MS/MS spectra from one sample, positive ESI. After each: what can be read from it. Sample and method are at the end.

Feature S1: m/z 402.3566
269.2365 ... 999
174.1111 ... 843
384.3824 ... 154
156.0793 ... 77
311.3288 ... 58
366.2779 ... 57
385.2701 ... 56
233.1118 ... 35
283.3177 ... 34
Composition C23H48NO4+; not identified further. A better scan would help confirm this. Retention 26.3 min.

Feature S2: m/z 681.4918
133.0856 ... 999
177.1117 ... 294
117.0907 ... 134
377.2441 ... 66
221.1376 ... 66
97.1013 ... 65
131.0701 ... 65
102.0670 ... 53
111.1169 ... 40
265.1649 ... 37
Low-mass fragments fit 133.0856 C6H13O3+, 131.0701 C6H11O3+, 117.0907 C6H13O2+, 97.1013 C7H13+. Retention 26.4 min.

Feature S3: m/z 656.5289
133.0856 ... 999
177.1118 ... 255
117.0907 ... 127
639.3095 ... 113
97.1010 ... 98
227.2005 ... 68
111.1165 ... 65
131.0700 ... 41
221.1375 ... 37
Tentatively CCCCCCCCCCCCCCCCOCCOCCOCCOCCOCCOCCOCCOCCOCCO or a related isomer (C34H70O10, [M+NH4]+). Estimated probability 0.61. Retention 26.5 min.
Assigned peaks: 227.2005 C14H27O2+; 131.0700 C6H11O3+; 117.0907 C6H13O2+; 111.1165 C8H15+; 97.1010 C7H13+
Candidates for C34H70O10 [M+NH4]+, with the chance of each: CCCCCCCCCCCCCCCCOCCOCCOCCOCCOCCOCCOCCOCCOCCO (0.61); something else (0.39)

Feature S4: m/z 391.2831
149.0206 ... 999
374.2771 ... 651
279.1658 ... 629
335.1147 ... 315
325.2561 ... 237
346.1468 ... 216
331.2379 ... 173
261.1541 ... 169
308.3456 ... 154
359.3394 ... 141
Best ion formula, uncertain: C24H39O4+. Retention 26.7 min.

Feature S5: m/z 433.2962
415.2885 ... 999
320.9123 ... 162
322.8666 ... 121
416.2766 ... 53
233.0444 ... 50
Candidate ion formulas, none certain: C23H45O5S+ (45% of fragment height); C26H42ClN2O+ (37% of fragment height). The first would be C23H44O5S as [M+H]+. Retention 27.4 min.

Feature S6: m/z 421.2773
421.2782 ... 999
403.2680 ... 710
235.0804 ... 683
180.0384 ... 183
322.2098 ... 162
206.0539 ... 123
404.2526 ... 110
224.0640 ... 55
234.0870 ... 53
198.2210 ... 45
Mass differences fit NH3 to 404.2526, H2O to 403.2680. Candidate ion formulas, none certain: C20H38N4NaO4+ (82% of fragment height). Retention 27.6 min.

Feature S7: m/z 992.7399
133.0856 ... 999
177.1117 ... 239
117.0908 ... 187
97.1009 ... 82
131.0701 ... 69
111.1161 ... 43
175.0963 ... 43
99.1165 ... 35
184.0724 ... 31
Ion C50H106NO17+, likely [M+NH4]+ of C50H102O17; structure open. Estimated probability 0.89. Retention 28.9 min.
Assigned peaks: 177.1117 C8H17O4+; 175.0963 C8H15O4+; 133.0856 C6H13O3+; 131.0701 C6H11O3+; 117.0908 C6H13O2+; 111.1161 C8H15+; 97.1009 C7H13+
Candidates for C50H102O17 [M+NH4]+, with the chance of each: CCCCCCCCCCCCCCCCCCOCCOCCOCCOCCOCCOCCOCCOCCOCCOCCOCCOCCOCCOCCOCCOCCO (0.50); CC(C)CCCCCCCCCCCCCCCOCCOCCOCCOCCOCCOCCOCCOCCOCCOCCOCCOCCOCCOCCOCCOCCO (0.05); something else (0.45)

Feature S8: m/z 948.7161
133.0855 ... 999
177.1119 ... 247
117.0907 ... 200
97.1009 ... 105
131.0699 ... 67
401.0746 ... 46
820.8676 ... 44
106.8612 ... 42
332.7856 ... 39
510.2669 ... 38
Tentatively CCCCCCCCCCCCCCCCCCOCCOCCOCCOCCOCCOCCOCCOCCOCCOCCOCCOCCOCCOCCOCCO or a related isomer (C48H98O16, [M+NH4]+). Class: Organooxygen compounds. Estimated probability 0.59. Retention 29.3 min.
Assigned peaks: 177.1119 C8H17O4+; 133.0855 C6H13O3+; 131.0699 C6H11O3+; 117.0907 C6H13O2+; 97.1009 C7H13+
Candidates for C48H98O16 [M+NH4]+, with the chance of each: CCCCCCCCCCCCCCCCCCOCCOCCOCCOCCOCCOCCOCCOCCOCCOCCOCCOCCOCCOCCOCCO (0.59); something else (0.41)

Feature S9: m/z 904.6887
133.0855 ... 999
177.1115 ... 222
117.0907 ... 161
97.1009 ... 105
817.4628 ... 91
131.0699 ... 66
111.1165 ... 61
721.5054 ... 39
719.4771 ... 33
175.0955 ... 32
Tentatively CCCCCCCCCCCCCCCCCCOCCOCCOCCOCCOCCOCCOCCOCCOCCOCCOCCOCCOCCOCCO or a related isomer (C46H94O15, [M+NH4]+). Estimated probability 0.58. Retention 29.6 min.
Assigned peaks: 177.1115 C8H17O4+; 133.0855 C6H13O3+; 131.0699 C6H11O3+; 117.0907 C6H13O2+; 111.1165 C8H15+; 97.1009 C7H13+
Candidates for C46H94O15 [M+NH4]+, with the chance of each: CCCCCCCCCCCCCCCCCCOCCOCCOCCOCCOCCOCCOCCOCCOCCOCCOCCOCCOCCOCCO (0.58); something else (0.42)

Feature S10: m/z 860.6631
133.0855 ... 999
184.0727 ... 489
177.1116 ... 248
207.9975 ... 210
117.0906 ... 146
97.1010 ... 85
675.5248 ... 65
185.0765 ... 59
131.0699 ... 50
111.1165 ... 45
Low-mass fragments fit 133.0855 C6H13O3+, 131.0699 C6H11O3+, 117.0906 C6H13O2+, 97.1010 C7H13+. Retention 30.1 min.

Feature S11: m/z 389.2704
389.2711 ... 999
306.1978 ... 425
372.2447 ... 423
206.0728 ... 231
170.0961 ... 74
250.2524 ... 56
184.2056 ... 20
Mass differences fit NH3 to 372.2447. Low-mass fragments fit 170.0961 C12H12N+. Candidate ion formulas, none certain: C24H38ClN2+ (100% of fragment height). Retention 30.3 min.

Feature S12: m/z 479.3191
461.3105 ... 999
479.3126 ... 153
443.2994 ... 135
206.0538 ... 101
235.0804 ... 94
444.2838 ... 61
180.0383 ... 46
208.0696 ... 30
Mass differences fit H2O to 461.3105, 2 H2O to 443.2994. Candidate ion formulas, none certain: C23H44N4NaO5+ (94% of fragment height). Retention 30.3 min.

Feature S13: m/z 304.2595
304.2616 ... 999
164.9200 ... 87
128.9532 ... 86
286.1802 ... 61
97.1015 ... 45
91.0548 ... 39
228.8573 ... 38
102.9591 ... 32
Composition C18H35NNaO+; not identified further. This ion alone may not settle the call. Retention 30.8 min.

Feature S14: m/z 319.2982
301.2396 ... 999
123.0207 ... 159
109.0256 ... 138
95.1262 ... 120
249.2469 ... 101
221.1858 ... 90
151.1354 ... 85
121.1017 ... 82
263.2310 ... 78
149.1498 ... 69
Composition C22H39O+; not identified further. A better scan would help confirm this. Some main peaks are unassigned, so the spectrum may be mixed. Retention 31.0 min.

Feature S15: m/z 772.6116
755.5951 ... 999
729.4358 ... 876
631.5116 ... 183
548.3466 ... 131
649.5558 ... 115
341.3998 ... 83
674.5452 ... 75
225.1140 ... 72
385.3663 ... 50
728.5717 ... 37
Best ion formula, uncertain: C40H86NO12+. A better scan would help confirm this. Some main peaks are unassigned, so the spectrum may be mixed. Retention 31.2 min.

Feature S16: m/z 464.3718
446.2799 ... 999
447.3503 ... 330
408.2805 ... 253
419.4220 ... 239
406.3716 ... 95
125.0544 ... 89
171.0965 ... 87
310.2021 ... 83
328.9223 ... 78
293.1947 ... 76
Best ion formula, uncertain: C28H50NO4+. Retention 31.5 min.

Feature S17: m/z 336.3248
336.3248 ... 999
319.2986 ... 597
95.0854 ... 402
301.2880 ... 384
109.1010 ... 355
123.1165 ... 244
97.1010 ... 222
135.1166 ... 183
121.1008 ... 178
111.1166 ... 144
A weak lead: FA 22:2 amide, C22H41NO, [M+H]+. Estimated probability 0.79. Retention 32.1 min.
Assigned peaks: 336.3248 precursor; 319.2986 C22H39O+; 301.2880 C22H37+; 135.1166 C10H15+; 123.1165 C9H15+; 121.1008 C9H13+; 111.1166 C8H15+; 109.1010 C8H13+; 97.1010 C7H13+; 95.0854 C7H11+

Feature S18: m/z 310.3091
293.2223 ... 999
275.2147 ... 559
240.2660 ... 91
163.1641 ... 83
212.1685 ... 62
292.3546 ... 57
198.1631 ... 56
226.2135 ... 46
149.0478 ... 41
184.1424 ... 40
Best ion formula, uncertain: C20H40NO+. A better scan would help confirm this. Retention 32.5 min.

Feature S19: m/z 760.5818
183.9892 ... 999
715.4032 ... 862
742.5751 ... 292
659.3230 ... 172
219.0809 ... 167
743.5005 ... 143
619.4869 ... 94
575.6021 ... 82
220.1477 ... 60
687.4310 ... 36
Composition C42H83NO8P+; not identified further. Retention 32.6 min.

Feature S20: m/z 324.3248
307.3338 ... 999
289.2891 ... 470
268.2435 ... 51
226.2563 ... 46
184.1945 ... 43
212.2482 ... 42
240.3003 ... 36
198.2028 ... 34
Composition C21H42NO+; not identified further. A better scan would help confirm this. Some main peaks are unassigned, so the spectrum may be mixed. Retention 32.7 min.

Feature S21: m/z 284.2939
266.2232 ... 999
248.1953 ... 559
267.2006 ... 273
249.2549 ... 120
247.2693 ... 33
Best ion formula, uncertain: C18H38NO+. A better scan would help confirm this. Some main peaks are unassigned, so the spectrum may be mixed. Retention 33.1 min.

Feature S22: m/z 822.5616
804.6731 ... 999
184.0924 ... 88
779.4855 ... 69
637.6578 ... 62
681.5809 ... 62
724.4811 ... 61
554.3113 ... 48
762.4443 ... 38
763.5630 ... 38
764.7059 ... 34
Best ion formula, uncertain: C46H81NO9P+. A better scan would help confirm this. Some main peaks are unassigned, so the spectrum may be mixed. Retention 34.1 min.

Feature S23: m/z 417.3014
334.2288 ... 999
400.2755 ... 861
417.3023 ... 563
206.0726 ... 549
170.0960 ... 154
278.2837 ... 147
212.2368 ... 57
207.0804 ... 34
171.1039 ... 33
Mass differences fit NH3 to 400.2755. Low-mass fragments fit 170.0960 C12H12N+. Candidate ion formulas, none certain: C26H42ClN2+ (98% of fragment height). Retention 34.3 min.

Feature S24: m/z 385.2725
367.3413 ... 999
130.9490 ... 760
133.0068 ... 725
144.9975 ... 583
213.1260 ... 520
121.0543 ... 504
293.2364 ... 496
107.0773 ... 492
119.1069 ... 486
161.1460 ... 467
Best ion formula, uncertain: C25H37O3+. Some main peaks are unassigned, so the spectrum may be mixed. Retention 34.4 min.

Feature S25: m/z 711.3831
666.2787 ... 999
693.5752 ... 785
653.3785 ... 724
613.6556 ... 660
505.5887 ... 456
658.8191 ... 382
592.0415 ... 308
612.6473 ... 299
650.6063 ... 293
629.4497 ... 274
Best ion formula, uncertain: C42H56NaO8+. Retention 34.7 min.

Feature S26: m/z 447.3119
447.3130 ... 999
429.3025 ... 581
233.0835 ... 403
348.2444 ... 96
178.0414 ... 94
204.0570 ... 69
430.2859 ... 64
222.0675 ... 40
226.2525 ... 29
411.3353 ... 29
Mass differences fit NH3 to 430.2859, H2O to 429.3025. Candidate ion formulas, none certain: C27H44ClN2O+ (95% of fragment height). The first would be C27H43ClN2O as [M+H]+. If C27H44ClN2O+: fragment formulas: 430.2859 C27H41ClNO+, 429.3025 C27H42ClN2+, 411.3353 C27H43N2O+, 348.2444 C22H35ClN+, 233.0835 C13H14ClN2+, 226.2525 C15H32N+, 222.0675 C12H13ClNO+, 204.0570 C12H11ClN+, 178.0414 C10H9ClN+. Retention 34.7 min.

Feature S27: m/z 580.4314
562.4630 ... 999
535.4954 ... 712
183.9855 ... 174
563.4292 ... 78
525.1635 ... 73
Best ion formula, uncertain: C30H63NO7P+. Some main peaks are unassigned, so the spectrum may be mixed. Retention 34.8 min.

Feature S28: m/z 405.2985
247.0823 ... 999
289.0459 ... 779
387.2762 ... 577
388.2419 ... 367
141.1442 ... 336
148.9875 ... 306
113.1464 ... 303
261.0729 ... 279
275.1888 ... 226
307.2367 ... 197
Best ion formula, uncertain: C25H41O4+. A better scan would help confirm this. Some main peaks are unassigned, so the spectrum may be mixed. Retention 34.9 min.

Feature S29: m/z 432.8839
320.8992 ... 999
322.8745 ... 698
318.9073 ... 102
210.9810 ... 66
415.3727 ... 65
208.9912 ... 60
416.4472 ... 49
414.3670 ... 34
Likely inorganic or metal-containing ion. A better scan would help confirm this. Estimated probability 0.78. Retention 35.0 min.

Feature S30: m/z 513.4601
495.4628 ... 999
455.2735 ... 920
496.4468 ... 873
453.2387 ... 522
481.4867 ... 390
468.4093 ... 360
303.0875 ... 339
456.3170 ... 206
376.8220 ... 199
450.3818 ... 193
Best ion formula, uncertain: C30H61N2O4+. A better scan would help confirm this. Some main peaks are unassigned, so the spectrum may be mixed. Retention 35.2 min.

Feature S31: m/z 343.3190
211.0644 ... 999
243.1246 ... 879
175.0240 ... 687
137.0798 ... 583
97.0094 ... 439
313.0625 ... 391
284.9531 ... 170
Best ion formula, uncertain: C21H43O3+. Retention 35.3 min.

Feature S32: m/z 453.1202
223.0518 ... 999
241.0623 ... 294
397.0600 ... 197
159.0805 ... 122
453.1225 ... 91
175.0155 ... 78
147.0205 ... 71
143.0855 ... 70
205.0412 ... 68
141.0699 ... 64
Mass differences fit C4H8 to 397.0600. Low-mass fragments fit 143.0855 C11H11+, 141.0699 C11H9+. Retention 35.6 min.

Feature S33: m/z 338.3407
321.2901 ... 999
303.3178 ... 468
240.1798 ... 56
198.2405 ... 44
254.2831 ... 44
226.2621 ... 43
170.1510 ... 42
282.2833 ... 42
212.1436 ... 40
Composition C22H44NO+; not identified further. A better scan would help confirm this. Some main peaks are unassigned, so the spectrum may be mixed. Retention 36.3 min.

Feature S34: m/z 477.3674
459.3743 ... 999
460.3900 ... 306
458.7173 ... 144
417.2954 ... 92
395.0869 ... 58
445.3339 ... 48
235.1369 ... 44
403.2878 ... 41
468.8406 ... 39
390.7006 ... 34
Best ion formula, uncertain: C28H49N2O4+. A better scan would help confirm this. Some main peaks are unassigned, so the spectrum may be mixed. Retention 36.4 min.

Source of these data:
Organism or sample type: Mus musculus
Mass spectrometer: LTQ Orbitrap Velos
Preparation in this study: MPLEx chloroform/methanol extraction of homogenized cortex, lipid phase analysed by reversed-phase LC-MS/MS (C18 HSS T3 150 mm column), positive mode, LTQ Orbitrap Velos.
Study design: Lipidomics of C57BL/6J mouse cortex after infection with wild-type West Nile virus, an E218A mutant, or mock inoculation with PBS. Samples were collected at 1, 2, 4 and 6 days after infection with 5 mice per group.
Sample metadata: method: LC-MS/MS lipidomics, positive mode, C18 150 mm; strain: C57BL/6J; extract: MPLEx chloroform/methanol, lipid phase; treatment: West Nile virus E218A mutant; material: brain cortex; time: 4 days
Dataset: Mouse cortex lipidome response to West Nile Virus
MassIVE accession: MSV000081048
